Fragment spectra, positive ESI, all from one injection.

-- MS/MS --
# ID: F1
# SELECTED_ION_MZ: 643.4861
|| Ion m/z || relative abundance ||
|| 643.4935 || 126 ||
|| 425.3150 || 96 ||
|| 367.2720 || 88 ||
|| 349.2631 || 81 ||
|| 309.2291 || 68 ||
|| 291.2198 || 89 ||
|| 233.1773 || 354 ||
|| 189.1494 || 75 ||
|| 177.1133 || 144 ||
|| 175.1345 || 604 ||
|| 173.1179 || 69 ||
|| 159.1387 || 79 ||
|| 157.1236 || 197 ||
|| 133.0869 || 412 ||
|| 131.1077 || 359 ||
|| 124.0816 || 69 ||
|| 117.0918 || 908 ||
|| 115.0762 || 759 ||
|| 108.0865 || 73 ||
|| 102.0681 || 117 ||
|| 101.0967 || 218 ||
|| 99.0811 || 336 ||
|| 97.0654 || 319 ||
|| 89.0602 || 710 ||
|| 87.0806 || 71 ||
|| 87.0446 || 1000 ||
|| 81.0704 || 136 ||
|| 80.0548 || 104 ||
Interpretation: Low-mass fragments fit 173.1179 C9H17O3+, 101.0967 C6H13O+, 99.0811 C6H11O+, 97.0654 C6H9O+, 89.0602 C4H9O2+, 87.0806 C5H11O+, 87.0446 C4H7O2+, 81.0704 C6H9+. Retention 12.2 min.

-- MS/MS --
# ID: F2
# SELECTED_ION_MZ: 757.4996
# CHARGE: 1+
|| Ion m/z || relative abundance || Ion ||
|| 616.4776 || 69 ||  ||
|| 586.4893 || 46 ||  ||
|| 564.5070 || 116 ||  ||
|| 474.3789 || 79 ||  ||
|| 411.3114 || 25 ||  ||
|| 332.1888 || 22 ||  ||
|| 331.1859 || 37 ||  ||
|| 196.0066 || 90 ||  ||
|| 195.0031 || 1000 || C3H9NaO6P+ ||
|| 189.0864 || 40 ||  ||
|| 176.9926 || 35 ||  ||
|| 143.1068 || 64 || C8H15O2+ ||
|| 125.0962 || 120 || C8H13O+ ||
|| 115.1118 || 46 || C7H15O+ ||
|| 97.1012 || 25 ||  ||
Interpretation: Ion formula probably C39H75NaO10P+. Likely class: Glycerophospholipids. Confidence 0.81. Retention 12.2 min.

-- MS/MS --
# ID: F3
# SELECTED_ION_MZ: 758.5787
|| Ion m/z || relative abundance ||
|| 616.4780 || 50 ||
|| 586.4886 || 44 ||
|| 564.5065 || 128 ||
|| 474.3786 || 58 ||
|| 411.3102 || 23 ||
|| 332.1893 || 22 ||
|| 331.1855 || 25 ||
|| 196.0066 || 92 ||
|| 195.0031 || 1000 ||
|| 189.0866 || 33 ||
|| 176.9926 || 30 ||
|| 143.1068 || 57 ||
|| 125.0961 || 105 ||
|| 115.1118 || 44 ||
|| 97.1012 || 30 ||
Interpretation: Low-mass fragments fit 143.1068 C8H15O2+, 125.0961 C8H13O+. Retention 12.2 min.

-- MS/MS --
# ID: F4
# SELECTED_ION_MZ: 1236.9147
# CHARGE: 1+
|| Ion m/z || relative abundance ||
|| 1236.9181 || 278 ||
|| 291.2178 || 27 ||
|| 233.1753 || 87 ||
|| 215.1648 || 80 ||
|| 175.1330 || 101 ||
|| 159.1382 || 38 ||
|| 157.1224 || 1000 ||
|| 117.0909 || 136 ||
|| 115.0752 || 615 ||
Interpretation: Low-mass fragments fit 157.1224 C9H17O2+, 117.0909 C6H13O2+, 115.0752 C6H11O2+. Retention 12.3 min.

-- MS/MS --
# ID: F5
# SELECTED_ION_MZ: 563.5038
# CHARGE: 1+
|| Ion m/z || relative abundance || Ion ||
|| 563.5032 || 626 || C36H67O4+ (precursor) ||
|| 282.9628 || 80 ||  ||
|| 251.2371 || 117 || C17H31O+ ||
|| 239.2374 || 52 || C16H31O+ ||
|| 233.2268 || 67 || C17H29+ ||
|| 226.9001 || 1000 ||  ||
|| 195.1229 || 27 ||  ||
|| 163.1483 || 33 ||  ||
|| 151.1482 || 45 || C11H19+ ||
|| 149.1326 || 77 || C11H17+ ||
|| 146.9335 || 71 ||  ||
|| 139.1121 || 22 ||  ||
|| 137.1326 || 64 || C10H17+ ||
|| 135.1169 || 135 || C10H15+ ||
|| 123.1169 || 119 || C9H15+ ||
|| 121.1012 || 137 || C9H13+ ||
|| 111.1169 || 44 || C8H15+ ||
|| 109.1012 || 270 || C8H13+ ||
|| 107.0855 || 64 || C8H11+ ||
|| 98.9842 || 113 ||  ||
|| 97.1012 || 198 || C7H13+ ||
|| 95.0855 || 525 || C7H11+ ||
|| 93.0698 || 84 || C7H9+ ||
|| 89.0597 || 33 ||  ||
|| 85.1012 || 101 || C6H13+ ||
|| 83.0855 || 287 || C6H11+ ||
|| 81.0698 || 473 || C6H9+ ||
|| 79.0542 || 55 || C6H7+ ||
Interpretation: Ion formula C36H67O4+; adduct and structure open. Likely class: Glycerolipids. Confidence 0.99. Retention 12.3 min.

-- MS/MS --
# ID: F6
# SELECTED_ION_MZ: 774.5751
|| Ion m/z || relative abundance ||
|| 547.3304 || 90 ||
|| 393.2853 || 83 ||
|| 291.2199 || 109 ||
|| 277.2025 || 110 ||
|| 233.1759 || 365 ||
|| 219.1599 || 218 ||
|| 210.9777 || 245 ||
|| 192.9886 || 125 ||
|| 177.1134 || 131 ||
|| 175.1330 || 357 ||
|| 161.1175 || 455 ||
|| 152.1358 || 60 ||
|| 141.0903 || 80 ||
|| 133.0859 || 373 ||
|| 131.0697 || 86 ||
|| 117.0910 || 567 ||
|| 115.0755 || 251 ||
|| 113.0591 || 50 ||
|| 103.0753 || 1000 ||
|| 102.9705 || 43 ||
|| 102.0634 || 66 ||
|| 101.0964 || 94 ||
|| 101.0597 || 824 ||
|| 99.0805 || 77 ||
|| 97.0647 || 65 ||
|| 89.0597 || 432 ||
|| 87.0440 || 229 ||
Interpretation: Low-mass fragments fit 161.1175 C8H17O3+, 117.0910 C6H13O2+, 115.0755 C6H11O2+, 103.0753 C5H11O2+, 101.0964 C6H13O+, 101.0597 C5H9O2+, 99.0805 C6H11O+, 97.0647 C6H9O+, 89.0597 C4H9O2+, 87.0440 C4H7O2+. Retention 12.4 min.

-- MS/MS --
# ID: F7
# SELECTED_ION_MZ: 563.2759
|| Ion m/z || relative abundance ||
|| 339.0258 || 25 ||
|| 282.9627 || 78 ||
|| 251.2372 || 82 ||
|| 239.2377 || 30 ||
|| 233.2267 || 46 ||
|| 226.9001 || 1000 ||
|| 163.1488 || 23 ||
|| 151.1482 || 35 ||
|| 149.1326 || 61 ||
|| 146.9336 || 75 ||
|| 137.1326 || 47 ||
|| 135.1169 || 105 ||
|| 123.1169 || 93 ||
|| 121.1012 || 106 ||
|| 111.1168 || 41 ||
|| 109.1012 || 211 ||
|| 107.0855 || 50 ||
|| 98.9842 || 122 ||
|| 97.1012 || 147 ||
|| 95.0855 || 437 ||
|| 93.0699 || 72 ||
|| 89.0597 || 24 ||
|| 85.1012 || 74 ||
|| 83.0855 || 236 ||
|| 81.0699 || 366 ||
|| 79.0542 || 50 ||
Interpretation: Low-mass fragments fit 149.1326 C11H17+, 135.1169 C10H15+, 123.1169 C9H15+, 121.1012 C9H13+, 109.1012 C8H13+, 97.1012 C7H13+, 95.0855 C7H11+, 93.0699 C7H9+, 85.1012 C6H13+, 83.0855 C6H11+, 81.0699 C6H9+. Retention 12.4 min.

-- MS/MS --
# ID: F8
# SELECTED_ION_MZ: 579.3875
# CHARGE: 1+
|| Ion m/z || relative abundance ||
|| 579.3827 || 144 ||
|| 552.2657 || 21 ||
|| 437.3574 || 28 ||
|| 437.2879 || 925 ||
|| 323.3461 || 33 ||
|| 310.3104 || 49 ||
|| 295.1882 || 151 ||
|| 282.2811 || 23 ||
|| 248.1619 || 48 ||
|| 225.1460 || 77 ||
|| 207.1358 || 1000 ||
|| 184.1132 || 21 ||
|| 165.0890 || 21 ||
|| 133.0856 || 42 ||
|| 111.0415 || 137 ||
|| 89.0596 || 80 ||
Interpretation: Low-mass fragments fit 89.0596 C4H9O2+. Retention 12.4 min.

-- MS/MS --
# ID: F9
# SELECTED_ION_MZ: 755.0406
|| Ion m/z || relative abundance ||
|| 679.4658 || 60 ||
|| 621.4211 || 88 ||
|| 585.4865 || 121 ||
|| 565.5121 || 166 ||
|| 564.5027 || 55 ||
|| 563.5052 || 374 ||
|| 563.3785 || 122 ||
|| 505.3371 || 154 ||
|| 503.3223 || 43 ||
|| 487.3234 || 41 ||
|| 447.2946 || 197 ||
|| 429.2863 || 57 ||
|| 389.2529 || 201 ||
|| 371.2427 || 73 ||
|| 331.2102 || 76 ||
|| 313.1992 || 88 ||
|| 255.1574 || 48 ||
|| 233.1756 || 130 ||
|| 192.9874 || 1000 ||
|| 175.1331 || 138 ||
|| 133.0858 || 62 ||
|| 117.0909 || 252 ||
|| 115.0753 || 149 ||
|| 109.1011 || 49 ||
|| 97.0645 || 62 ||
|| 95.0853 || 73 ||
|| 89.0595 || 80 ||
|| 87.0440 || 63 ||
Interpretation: Low-mass fragments fit 117.0909 C6H13O2+, 115.0753 C6H11O2+, 97.0645 C6H9O+, 95.0853 C7H11+, 89.0595 C4H9O2+, 87.0440 C4H7O2+. Retention 12.4 min.

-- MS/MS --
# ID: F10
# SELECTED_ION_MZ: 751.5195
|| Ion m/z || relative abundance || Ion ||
|| 751.5171 || 1000 || C37H76NaO13+ (precursor) ||
|| 576.5018 || 11 ||  ||
|| 564.5084 || 196 ||  ||
|| 563.5013 || 21 || C34H68NaO4+ (C3H8O9 lost) ||
|| 497.3688 || 9 || C25H53O9+ ||
|| 302.3380 || 8 ||  ||
|| 283.2615 || 9 ||  ||
|| 233.1758 || 14 || C12H25O4+ ||
|| 226.8038 || 8 ||  ||
|| 177.1119 || 11 || C8H17O4+ ||
|| 175.1329 || 26 || C9H19O3+ ||
|| 157.1218 || 11 || C9H17O2+ ||
|| 148.9131 || 6 ||  ||
|| 133.0862 || 22 ||  ||
|| 117.0913 || 35 || C6H13O2+ ||
|| 115.0755 || 109 || C6H11O2+ ||
|| 109.1013 || 11 || C8H13+ ||
|| 105.9127 || 5 ||  ||
|| 100.1268 || 5 ||  ||
|| 99.0806 || 15 || C6H11O+ ||
|| 97.1013 || 9 || C7H13+ ||
|| 97.0649 || 35 || C6H9O+ ||
|| 95.0857 || 15 || C7H11+ ||
|| 89.0597 || 28 || C4H9O2+ ||
|| 87.0442 || 16 || C4H7O2+ ||
Interpretation: Ion C37H76NaO13+, likely [M+Na]+ of C37H76O13; structure open. This ion alone may not settle the call. Confidence 0.71. Retention 12.4 min.

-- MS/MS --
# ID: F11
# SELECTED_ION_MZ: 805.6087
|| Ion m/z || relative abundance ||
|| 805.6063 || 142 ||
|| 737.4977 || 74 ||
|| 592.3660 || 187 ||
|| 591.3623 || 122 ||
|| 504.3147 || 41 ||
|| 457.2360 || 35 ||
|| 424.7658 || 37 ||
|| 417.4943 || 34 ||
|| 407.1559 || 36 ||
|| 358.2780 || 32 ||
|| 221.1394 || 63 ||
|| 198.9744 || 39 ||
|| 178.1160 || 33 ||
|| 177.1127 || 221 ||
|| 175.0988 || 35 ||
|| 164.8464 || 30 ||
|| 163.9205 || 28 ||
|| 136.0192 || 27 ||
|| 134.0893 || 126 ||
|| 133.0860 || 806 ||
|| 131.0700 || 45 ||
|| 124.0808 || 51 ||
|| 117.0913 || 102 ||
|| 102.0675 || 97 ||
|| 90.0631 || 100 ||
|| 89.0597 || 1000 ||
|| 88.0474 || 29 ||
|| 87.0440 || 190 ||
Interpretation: Low-mass fragments fit 117.0913 C6H13O2+, 89.0597 C4H9O2+, 87.0440 C4H7O2+. Retention 12.4 min.

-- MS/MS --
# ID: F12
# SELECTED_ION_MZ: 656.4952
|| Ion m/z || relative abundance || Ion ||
|| 415.2569 || 39 ||  ||
|| 407.3030 || 47 ||  ||
|| 349.2591 || 56 || C18H37O6+ ||
|| 291.2182 || 89 ||  ||
|| 233.1756 || 333 || C12H25O4+ ||
|| 215.1645 || 88 || C12H23O3+ ||
|| 177.1126 || 49 || C8H17O4+ ||
|| 175.1332 || 238 || C9H19O3+ ||
|| 173.1183 || 28 ||  ||
|| 159.1382 || 61 || C9H19O2+ ||
|| 158.1262 || 31 ||  ||
|| 157.1225 || 1000 || C9H17O2+ ||
|| 146.0940 || 27 ||  ||
|| 133.0859 || 173 ||  ||
|| 124.0807 || 35 ||  ||
|| 117.0909 || 514 || C6H13O2+ ||
|| 115.0753 || 907 || C6H11O2+ ||
|| 102.0676 || 34 ||  ||
|| 101.0960 || 148 || C6H13O+ ||
|| 99.0803 || 531 || C6H11O+ ||
|| 97.0647 || 241 || C6H9O+ ||
|| 89.0595 || 236 || C4H9O2+ ||
|| 87.0804 || 28 ||  ||
|| 87.0439 || 136 || C4H7O2+ ||
|| 83.0854 || 32 ||  ||
|| 81.0697 || 244 || C6H9+ ||
|| 80.0542 || 35 ||  ||
|| 79.0542 || 34 ||  ||
Interpretation: Ion C33H70NO11+, likely [M+NH4]+ of C33H66O11; structure open. Likely class: Organooxygen compounds. Confidence 0.86. Retention 12.4 min.
Candidates for C33H66O11 [M+NH4]+, with the chance of each: 15% C=CCOCC(C)OCC(C)OCC(C)OCC(C)OCC(C)OCC(C)OCC(C)OCC(C)OCC(C)OCC(C)O (in silico); 5% C=CCOC(C)COC(C)COC(C)COC(C)COC(C)COC(C)COC(C)COC(C)COC(C)COC(C)CO (in silico); 80% none of these

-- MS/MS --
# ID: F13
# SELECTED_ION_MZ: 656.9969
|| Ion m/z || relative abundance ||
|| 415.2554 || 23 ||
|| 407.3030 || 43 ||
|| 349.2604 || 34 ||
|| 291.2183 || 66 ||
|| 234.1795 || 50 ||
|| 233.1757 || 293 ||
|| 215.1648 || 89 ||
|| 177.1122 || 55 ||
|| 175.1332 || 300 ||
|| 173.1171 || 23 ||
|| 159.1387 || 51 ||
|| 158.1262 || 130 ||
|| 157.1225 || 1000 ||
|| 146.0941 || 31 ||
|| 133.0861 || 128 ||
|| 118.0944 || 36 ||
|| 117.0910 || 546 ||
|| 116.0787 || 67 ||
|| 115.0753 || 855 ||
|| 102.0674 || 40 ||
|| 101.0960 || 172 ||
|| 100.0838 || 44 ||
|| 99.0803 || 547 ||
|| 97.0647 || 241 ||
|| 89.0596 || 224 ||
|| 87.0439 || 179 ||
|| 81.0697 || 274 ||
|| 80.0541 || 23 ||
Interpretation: Low-mass fragments fit 157.1225 C9H17O2+, 117.0910 C6H13O2+, 115.0753 C6H11O2+, 101.0960 C6H13O+, 99.0803 C6H11O+, 97.0647 C6H9O+, 89.0596 C4H9O2+, 87.0439 C4H7O2+, 81.0697 C6H9+. Retention 12.4 min.

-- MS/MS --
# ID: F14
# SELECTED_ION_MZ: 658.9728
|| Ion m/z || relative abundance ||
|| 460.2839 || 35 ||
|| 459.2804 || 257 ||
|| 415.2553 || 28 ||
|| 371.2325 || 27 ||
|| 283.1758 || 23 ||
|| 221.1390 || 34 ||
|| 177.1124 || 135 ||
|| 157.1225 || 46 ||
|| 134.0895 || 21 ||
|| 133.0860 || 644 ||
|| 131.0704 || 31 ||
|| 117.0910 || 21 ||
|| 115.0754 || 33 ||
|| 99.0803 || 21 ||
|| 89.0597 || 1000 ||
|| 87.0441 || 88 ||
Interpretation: Low-mass fragments fit 89.0597 C4H9O2+, 87.0441 C4H7O2+. Retention 12.4 min.

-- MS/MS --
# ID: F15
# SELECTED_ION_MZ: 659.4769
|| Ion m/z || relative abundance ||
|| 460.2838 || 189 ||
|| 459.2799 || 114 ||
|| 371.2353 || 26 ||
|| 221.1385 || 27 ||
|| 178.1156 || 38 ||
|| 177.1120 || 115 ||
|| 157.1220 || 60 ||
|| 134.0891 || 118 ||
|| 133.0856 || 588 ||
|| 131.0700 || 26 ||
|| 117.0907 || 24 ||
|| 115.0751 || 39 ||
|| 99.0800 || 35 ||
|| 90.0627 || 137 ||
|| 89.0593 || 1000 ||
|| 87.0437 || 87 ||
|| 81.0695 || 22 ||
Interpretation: Low-mass fragments fit 157.1220 C9H17O2+, 89.0593 C4H9O2+, 87.0437 C4H7O2+. Retention 12.4 min.

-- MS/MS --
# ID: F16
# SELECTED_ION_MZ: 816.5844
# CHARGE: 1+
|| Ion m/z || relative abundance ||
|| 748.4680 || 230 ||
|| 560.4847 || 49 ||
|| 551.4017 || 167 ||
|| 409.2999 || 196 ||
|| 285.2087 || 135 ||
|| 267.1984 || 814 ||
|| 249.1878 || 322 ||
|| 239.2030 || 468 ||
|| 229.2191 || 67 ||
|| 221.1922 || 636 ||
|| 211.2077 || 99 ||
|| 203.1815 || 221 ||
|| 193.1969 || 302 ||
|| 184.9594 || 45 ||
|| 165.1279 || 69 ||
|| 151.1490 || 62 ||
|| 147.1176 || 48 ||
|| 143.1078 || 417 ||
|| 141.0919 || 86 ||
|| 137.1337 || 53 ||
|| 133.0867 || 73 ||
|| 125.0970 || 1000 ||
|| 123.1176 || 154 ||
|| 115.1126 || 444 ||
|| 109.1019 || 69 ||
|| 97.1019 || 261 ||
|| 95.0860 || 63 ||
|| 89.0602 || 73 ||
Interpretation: Low-mass fragments fit 165.1279 C11H17O+, 97.1019 C7H13+, 95.0860 C7H11+, 89.0602 C4H9O2+. Retention 12.4 min.

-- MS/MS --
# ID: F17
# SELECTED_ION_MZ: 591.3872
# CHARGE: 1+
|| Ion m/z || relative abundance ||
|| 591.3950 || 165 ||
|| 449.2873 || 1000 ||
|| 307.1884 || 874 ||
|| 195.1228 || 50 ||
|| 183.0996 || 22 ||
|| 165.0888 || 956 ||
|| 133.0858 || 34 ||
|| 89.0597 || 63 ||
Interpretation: Ion formula C29H60KO9+; adduct and structure open. This ion alone may not settle the call. Retention 12.4 min.

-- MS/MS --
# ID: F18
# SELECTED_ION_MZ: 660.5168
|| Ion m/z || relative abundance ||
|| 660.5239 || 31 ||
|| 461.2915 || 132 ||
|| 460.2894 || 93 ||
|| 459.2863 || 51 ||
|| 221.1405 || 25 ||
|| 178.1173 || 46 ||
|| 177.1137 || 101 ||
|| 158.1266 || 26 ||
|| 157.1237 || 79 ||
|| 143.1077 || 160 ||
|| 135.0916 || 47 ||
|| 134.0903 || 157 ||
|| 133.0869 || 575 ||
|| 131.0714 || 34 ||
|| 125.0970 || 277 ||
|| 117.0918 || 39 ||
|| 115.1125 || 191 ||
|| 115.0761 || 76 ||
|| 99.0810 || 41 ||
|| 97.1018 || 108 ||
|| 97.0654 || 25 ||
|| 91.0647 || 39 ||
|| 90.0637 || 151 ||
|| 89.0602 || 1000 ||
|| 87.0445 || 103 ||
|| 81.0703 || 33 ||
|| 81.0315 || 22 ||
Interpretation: Low-mass fragments fit 97.1018 C7H13+, 89.0602 C4H9O2+, 87.0445 C4H7O2+. Retention 12.4 min.

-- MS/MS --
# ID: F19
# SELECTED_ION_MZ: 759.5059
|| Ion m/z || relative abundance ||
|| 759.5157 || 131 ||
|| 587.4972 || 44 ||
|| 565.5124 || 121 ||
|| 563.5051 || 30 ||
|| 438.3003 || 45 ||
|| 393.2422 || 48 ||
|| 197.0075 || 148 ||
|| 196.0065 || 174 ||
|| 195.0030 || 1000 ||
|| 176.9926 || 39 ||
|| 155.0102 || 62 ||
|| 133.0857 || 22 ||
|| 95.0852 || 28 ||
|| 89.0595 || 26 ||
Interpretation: Ion formula probably C39H75NaO10P+. Retention 12.5 min.

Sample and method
Source: Escherichia coli
Mass spectrometer: Orbitrap ID-X
Sample metadata: medium: M20; extract: XAD resin; method: Orbitrap ID-X LC-MS/MS
Study: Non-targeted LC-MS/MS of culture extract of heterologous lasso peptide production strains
